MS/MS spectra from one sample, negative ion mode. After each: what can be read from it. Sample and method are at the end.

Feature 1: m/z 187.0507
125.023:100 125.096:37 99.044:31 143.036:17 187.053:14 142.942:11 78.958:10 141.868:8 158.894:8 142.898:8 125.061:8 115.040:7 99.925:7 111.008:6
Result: Unknown. The spectrum may be mixed. Observed at 157 s. Energy setting: 40.

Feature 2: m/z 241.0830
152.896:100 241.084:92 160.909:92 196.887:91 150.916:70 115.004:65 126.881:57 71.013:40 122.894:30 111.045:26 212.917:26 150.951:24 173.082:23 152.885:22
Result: Likely inorganic or metal-containing ion. This scan alone may not settle the call. The spectrum may be mixed. Observed at 157 s. Energy setting: 40.

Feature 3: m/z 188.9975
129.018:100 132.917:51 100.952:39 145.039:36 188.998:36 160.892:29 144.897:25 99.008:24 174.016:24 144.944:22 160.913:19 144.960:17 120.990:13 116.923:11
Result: Likely inorganic or metal-containing ion. The spectrum may be mixed. Observed at 158 s. Energy setting: 40.

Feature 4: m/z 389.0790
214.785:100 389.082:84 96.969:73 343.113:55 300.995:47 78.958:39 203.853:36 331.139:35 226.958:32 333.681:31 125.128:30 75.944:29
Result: Likely inorganic or metal-containing ion. Observed at 158 s. Energy setting: 40.

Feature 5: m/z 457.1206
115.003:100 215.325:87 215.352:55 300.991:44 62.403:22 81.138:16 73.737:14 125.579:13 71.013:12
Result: The ion is C16H25O15-. This scan alone may not settle the call. Some main peaks are unassigned, so the spectrum may be mixed. Observed at 158 s. Energy setting: 40.

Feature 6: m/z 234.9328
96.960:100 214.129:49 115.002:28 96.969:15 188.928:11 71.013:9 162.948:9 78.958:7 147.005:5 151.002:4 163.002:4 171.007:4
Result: Likely inorganic or metal-containing ion. The spectrum may be mixed. Observed at 158 s. Energy setting: 40.

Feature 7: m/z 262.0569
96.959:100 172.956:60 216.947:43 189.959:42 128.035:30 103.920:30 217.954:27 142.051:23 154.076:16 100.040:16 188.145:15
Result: Likely inorganic or metal-containing ion. The spectrum may be mixed. Observed at 158 s. Energy setting: 40.

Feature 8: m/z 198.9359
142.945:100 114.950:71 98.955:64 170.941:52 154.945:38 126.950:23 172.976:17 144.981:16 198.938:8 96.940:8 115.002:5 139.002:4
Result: Likely inorganic or metal-containing ion. Observed at 159 s. Energy setting: 40.

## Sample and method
Species: Triticum aestivum
Acquired on: Thermo Q Exactive HF-X Orbitrap
Study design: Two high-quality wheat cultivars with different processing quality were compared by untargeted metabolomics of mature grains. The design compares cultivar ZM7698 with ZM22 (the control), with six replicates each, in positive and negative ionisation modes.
Extract: 80% methanol
Method: negative polarity, C18
Material: grain
Strain: Zhoumai 22
This injection: sample source: wheat grains
Data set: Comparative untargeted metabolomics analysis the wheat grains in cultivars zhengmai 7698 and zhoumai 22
